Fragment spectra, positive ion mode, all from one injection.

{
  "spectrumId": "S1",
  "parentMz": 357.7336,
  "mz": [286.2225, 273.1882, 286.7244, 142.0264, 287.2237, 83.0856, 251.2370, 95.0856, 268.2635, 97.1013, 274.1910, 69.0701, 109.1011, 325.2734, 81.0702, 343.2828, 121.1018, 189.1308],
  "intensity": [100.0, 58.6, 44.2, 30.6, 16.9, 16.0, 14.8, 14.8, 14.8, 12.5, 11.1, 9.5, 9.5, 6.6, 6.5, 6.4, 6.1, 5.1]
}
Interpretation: By mass alone: 109.1011 C8H13+, 97.1013 C7H13+, 95.0856 C7H11+, 83.0856 C6H11+, 81.0702 C6H9+, 69.0701 C5H9+. Observed at 15.2 min.

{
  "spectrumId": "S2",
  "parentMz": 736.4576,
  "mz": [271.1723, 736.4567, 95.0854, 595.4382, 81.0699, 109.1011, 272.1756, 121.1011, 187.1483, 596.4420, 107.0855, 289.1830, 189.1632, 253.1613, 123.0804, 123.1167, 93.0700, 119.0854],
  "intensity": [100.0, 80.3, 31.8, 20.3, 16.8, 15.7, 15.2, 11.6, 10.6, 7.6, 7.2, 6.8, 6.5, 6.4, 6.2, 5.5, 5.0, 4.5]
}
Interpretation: Losses from the precursor: C2H8NO4P to 595.4382. By mass alone: 123.1167 C9H15+, 123.0804 C8H11O+, 121.1011 C9H13+, 109.1011 C8H13+, 107.0855 C8H11+, 95.0854 C7H11+, 93.0700 C7H9+, 81.0699 C6H9+. Observed at 15.2 min.

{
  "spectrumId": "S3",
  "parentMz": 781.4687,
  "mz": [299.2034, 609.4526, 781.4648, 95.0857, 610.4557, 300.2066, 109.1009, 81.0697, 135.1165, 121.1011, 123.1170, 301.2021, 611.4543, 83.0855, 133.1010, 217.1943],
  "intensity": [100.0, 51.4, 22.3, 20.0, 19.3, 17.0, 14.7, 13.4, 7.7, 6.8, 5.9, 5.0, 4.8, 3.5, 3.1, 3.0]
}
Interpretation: By mass alone: 135.1165 C10H15+, 123.1170 C9H15+, 121.1011 C9H13+, 109.1009 C8H13+, 95.0857 C7H11+, 81.0697 C6H9+. Observed at 15.3 min.

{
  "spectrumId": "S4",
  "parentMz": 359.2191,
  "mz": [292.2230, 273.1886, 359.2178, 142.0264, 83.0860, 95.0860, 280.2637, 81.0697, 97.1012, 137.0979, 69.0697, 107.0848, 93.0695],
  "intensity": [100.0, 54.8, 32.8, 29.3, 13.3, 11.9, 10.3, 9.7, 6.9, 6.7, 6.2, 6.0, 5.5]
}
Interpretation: Tentative composition C20H32NaO4+. Another ion of the same compound would help confirm this. Much of the strong signal is not assigned to this ion. Observed at 14.9 min.

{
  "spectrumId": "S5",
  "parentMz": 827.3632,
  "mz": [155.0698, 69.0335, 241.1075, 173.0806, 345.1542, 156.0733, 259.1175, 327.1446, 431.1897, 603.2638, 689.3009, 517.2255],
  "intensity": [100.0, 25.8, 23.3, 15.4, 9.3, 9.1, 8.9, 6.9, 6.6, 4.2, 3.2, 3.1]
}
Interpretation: By mass alone: 155.0698 C8H11O3+, 69.0335 C4H5O+. Observed at 15.3 min.

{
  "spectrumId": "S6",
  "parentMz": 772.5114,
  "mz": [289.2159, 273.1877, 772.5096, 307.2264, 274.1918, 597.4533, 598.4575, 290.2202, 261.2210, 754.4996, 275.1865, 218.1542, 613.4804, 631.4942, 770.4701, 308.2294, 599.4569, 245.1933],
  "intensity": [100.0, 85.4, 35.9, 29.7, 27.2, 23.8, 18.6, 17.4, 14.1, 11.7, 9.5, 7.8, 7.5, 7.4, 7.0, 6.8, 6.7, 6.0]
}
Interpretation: A weak lead: PE 36:4;O2, C41H74NO10P, [M+H]+. (p = 0.52). Observed at 15.4 min.
Assigned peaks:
- 772.5096 C41H75NO10P+ (precursor)
- 754.4996 C41H73NO9P+
- 631.4942 C39H67O6+
- 598.4575 C34H65NO5P+
- 597.4533 C34H64NO5P+•
- 307.2264 C19H31O3+
- 289.2159 C19H29O2+
- 261.2210 C18H29O+
- 218.1542 C14H20NO+

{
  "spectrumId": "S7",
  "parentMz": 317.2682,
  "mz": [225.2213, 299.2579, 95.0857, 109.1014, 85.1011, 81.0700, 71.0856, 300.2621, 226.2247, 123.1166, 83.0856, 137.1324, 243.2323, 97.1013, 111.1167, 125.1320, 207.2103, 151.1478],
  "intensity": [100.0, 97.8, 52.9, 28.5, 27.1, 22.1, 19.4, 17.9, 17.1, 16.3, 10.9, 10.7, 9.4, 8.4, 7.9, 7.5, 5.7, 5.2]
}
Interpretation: A weak lead: MG 15:0, C18H36O4, [M+H]+. (p = 0.66). Observed at 14.8 min.
Assigned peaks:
- 299.2579 C18H35O3+
- 243.2323 C15H31O2+
- 225.2213 C15H29O+
- 207.2103 C15H27+
- 151.1478 C11H19+
- 137.1324 C10H17+
- 125.1320 C9H17+
- 123.1166 C9H15+
- 111.1167 C8H15+
- 109.1014 C8H13+
- 97.1013 C7H13+
- 95.0857 C7H11+
- 85.1011 C6H13+
- 83.0856 C6H11+
- 81.0700 C6H9+
- 71.0856 C5H11+

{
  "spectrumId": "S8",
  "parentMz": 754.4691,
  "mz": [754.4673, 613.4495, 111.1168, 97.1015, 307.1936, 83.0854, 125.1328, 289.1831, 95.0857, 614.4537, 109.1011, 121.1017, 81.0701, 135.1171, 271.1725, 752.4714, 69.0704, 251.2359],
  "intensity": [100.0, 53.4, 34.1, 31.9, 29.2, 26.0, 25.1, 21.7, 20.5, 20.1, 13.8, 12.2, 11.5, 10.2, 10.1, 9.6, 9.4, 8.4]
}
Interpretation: Losses from the precursor: C2H8NO4P to 613.4495. By mass alone: 135.1171 C10H15+, 125.1328 C9H17+, 111.1168 C8H15+, 109.1011 C8H13+, 97.1015 C7H13+, 95.0857 C7H11+, 83.0854 C6H11+, 81.0701 C6H9+, 69.0704 C5H9+. Observed at 15.8 min.

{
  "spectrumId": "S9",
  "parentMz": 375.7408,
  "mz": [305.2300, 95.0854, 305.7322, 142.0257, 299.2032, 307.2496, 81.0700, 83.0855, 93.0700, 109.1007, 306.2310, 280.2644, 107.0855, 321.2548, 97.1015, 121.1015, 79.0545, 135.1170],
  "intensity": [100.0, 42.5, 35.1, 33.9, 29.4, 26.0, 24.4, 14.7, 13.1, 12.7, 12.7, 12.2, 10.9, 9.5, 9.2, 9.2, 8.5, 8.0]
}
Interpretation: By mass alone: 135.1170 C10H15+, 121.1015 C9H13+, 109.1007 C8H13+, 107.0855 C8H11+, 97.1015 C7H13+, 95.0854 C7H11+, 93.0700 C7H9+, 83.0855 C6H11+, 81.0700 C6H9+, 79.0545 C6H7+. Observed at 15.4 min.

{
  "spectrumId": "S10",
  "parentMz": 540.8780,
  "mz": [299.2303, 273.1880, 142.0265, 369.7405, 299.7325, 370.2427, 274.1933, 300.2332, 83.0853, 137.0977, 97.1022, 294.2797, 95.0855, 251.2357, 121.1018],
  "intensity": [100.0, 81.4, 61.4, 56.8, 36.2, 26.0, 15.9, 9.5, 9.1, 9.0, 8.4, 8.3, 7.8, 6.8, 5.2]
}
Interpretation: By mass alone: 95.0855 C7H11+, 83.0853 C6H11+. Observed at 15.5 min.

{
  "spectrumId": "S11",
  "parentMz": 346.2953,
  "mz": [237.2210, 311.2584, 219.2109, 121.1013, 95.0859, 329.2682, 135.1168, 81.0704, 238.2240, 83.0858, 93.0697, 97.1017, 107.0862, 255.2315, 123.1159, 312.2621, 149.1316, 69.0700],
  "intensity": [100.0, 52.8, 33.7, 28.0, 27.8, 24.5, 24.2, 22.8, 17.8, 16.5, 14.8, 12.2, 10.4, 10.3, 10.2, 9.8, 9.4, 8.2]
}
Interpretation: C19H40NO4+; most likely C19H36O4 as [M+NH4]+. No structure assigned. Class: Glycerolipids. (p = 0.95). Observed at 14.5 min.
Assigned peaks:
- 329.2682 C19H37O4+
- 311.2584 C19H35O3+
- 255.2315 C16H31O2+
- 237.2210 C16H29O+
- 219.2109 C16H27+
- 149.1316 C11H17+
- 135.1168 C10H15+
- 123.1159 C9H15+
- 121.1013 C9H13+
- 107.0862 C8H11+
- 97.1017 C7H13+
- 95.0859 C7H11+
- 93.0697 C7H9+
- 83.0858 C6H11+
- 81.0704 C6H9+
- 69.0700 C5H9+

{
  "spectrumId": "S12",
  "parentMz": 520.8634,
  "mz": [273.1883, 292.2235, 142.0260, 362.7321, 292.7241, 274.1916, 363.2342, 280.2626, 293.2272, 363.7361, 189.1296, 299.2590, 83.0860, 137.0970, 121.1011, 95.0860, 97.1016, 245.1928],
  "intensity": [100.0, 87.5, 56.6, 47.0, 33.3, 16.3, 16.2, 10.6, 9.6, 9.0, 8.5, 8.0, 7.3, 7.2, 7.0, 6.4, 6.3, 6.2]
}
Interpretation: By mass alone: 121.1011 C9H13+, 97.1016 C7H13+, 95.0860 C7H11+, 83.0860 C6H11+. Observed at 14.9 min.

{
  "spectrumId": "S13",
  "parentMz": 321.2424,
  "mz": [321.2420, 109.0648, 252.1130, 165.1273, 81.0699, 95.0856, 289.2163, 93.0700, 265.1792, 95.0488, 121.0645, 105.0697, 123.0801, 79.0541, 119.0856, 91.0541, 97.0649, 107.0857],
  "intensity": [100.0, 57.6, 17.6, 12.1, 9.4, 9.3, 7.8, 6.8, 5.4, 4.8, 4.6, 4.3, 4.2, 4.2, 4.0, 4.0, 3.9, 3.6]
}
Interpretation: C20H33O3+; most likely C20H32O3 as [M+H]+. No structure assigned. (p = 0.82). Observed at 14.6 min.
Assigned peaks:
- 321.2420 C20H33O3+ (precursor)
- 289.2163 C19H29O2+
- 265.1792 C16H25O3+
- 165.1273 C11H17O+
- 123.0801 C8H11O+
- 121.0645 C8H9O+
- 119.0856 C9H11+
- 109.0648 C7H9O+
- 107.0857 C8H11+
- 105.0697 C8H9+
- 97.0649 C6H9O+
- 95.0856 C7H11+
- 95.0488 C6H7O+
- 93.0700 C7H9+
- 91.0541 C7H7+
- 81.0699 C6H9+
- 79.0541 C6H7+

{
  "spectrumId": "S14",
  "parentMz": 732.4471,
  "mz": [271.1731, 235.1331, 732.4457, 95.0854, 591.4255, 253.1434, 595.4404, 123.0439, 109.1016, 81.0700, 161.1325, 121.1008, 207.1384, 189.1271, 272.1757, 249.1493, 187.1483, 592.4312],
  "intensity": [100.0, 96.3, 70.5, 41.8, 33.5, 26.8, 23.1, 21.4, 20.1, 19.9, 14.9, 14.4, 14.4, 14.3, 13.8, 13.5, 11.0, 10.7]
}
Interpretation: By mass alone: 161.1325 C12H17+, 123.0439 C7H7O2+, 121.1008 C9H13+, 109.1016 C8H13+, 95.0854 C7H11+, 81.0700 C6H9+. Observed at 15.2 min.

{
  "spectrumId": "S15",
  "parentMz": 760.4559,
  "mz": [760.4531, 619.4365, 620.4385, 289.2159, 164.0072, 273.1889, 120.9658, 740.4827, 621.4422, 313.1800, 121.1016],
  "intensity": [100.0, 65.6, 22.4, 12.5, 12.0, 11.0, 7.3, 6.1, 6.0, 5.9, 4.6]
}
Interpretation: Losses from the precursor: C2H8NO4P to 619.4365. By mass alone: 121.1016 C9H13+. Observed at 15.6 min.

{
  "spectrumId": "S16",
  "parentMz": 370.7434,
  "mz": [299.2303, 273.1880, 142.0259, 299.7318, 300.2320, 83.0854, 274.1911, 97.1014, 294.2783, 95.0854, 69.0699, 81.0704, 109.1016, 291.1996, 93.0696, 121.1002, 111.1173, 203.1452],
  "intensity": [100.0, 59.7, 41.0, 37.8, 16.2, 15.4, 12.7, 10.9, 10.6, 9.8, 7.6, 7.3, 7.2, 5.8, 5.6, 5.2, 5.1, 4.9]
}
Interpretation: By mass alone: 111.1173 C8H15+, 109.1016 C8H13+, 97.1014 C7H13+, 95.0854 C7H11+, 93.0696 C7H9+, 83.0854 C6H11+, 81.0704 C6H9+, 69.0699 C5H9+. Observed at 15.4 min.

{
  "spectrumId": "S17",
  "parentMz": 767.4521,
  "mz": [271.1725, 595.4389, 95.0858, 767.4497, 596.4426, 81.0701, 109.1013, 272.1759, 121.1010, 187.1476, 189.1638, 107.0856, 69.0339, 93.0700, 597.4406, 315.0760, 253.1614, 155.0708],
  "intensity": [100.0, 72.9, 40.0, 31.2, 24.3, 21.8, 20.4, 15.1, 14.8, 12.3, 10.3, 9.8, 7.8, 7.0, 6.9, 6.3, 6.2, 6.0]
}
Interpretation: By mass alone: 121.1010 C9H13+, 109.1013 C8H13+, 107.0856 C8H11+, 95.0858 C7H11+, 93.0700 C7H9+, 81.0701 C6H9+, 69.0339 C4H5O+. Observed at 15.0 min.

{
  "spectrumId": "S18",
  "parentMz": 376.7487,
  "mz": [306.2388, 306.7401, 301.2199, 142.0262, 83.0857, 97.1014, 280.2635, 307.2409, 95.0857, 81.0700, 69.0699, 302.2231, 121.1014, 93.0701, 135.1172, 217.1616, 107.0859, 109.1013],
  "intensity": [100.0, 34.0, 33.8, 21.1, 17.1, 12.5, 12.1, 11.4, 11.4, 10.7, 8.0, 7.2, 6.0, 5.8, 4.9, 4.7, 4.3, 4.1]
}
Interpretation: By mass alone: 121.1014 C9H13+, 97.1014 C7H13+, 95.0857 C7H11+, 93.0701 C7H9+, 83.0857 C6H11+, 81.0700 C6H9+, 69.0699 C5H9+. Observed at 16.1 min.

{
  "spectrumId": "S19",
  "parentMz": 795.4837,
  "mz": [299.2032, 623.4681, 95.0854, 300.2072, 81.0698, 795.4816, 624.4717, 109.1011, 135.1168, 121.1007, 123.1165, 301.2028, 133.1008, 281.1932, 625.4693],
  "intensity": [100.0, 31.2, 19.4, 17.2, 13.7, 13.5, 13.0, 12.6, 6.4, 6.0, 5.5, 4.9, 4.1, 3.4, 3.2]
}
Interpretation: By mass alone: 135.1168 C10H15+, 123.1165 C9H15+, 121.1007 C9H13+, 109.1011 C8H13+, 95.0854 C7H11+, 81.0698 C6H9+. Observed at 15.9 min.

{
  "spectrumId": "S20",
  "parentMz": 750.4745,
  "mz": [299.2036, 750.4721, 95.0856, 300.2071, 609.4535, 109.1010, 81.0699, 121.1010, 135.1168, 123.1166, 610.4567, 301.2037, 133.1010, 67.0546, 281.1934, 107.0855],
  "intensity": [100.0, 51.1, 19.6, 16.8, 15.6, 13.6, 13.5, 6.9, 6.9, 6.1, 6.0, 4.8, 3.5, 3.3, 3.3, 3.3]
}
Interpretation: By mass alone: 135.1168 C10H15+, 123.1166 C9H15+, 121.1010 C9H13+, 109.1010 C8H13+, 95.0856 C7H11+, 81.0699 C6H9+. Observed at 15.4 min.

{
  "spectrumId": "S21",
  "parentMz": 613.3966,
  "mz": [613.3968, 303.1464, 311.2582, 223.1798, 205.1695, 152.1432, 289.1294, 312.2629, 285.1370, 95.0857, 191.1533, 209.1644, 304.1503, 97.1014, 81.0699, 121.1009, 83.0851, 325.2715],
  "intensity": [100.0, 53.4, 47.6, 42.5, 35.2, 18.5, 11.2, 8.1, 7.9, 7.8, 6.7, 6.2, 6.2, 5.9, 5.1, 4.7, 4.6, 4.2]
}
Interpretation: By mass alone: 152.1432 C10H18N+, 121.1009 C9H13+, 97.1014 C7H13+, 95.0857 C7H11+, 83.0851 C6H11+, 81.0699 C6H9+. Observed at 15.1 min.

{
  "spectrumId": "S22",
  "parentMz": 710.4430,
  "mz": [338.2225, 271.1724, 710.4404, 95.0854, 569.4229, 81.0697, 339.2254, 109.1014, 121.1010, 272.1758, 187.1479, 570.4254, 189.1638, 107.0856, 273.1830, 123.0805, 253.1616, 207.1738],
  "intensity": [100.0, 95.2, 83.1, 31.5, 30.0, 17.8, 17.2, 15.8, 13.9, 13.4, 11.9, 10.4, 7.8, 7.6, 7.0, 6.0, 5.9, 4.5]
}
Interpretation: Losses from the precursor: C2H8NO4P to 569.4229. By mass alone: 123.0805 C8H11O+, 121.1010 C9H13+, 109.1014 C8H13+, 107.0856 C8H11+, 95.0854 C7H11+, 81.0697 C6H9+. Observed at 14.8 min.

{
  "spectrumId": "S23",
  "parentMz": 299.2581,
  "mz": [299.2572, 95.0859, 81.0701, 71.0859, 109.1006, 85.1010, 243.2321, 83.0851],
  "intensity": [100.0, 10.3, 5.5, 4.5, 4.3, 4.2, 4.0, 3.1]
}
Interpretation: A weak lead: MG 15:0, C18H36O4, [M+H-H2O]+. (p = 0.55). Observed at 14.6 min.
Assigned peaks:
- 299.2572 C18H35O3+ (precursor)
- 243.2321 C15H31O2+
- 109.1006 C8H13+
- 95.0859 C7H11+
- 85.1010 C6H13+
- 83.0851 C6H11+
- 81.0701 C6H9+
- 71.0859 C5H11+

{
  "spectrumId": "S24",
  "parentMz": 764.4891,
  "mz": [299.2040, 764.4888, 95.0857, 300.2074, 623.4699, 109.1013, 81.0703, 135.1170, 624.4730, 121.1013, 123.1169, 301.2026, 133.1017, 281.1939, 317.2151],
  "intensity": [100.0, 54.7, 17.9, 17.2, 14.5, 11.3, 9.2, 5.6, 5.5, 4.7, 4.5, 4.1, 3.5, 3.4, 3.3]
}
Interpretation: Losses from the precursor: C2H8NO4P to 623.4699. By mass alone: 135.1170 C10H15+, 109.1013 C8H13+, 95.0857 C7H11+, 81.0703 C6H9+. Observed at 16.1 min.

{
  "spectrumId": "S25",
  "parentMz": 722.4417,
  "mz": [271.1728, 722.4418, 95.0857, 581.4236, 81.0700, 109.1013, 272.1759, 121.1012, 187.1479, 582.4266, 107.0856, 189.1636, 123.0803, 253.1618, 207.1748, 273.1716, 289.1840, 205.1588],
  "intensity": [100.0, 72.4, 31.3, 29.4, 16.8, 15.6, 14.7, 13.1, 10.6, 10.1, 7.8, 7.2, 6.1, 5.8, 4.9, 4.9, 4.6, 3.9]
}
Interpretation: Losses from the precursor: C2H8NO4P to 581.4236. By mass alone: 123.0803 C8H11O+, 121.1012 C9H13+, 109.1013 C8H13+, 107.0856 C8H11+, 95.0857 C7H11+, 81.0700 C6H9+. Observed at 14.5 min.

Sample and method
Organism or sample type: Pseudoalteromonas
Acquired on: impact II
Study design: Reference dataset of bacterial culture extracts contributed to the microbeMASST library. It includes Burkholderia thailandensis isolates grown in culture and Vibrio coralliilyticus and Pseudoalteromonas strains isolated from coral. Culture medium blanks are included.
Material: bacterial culture from coral isolate
Extract: dried (lyophilized) material
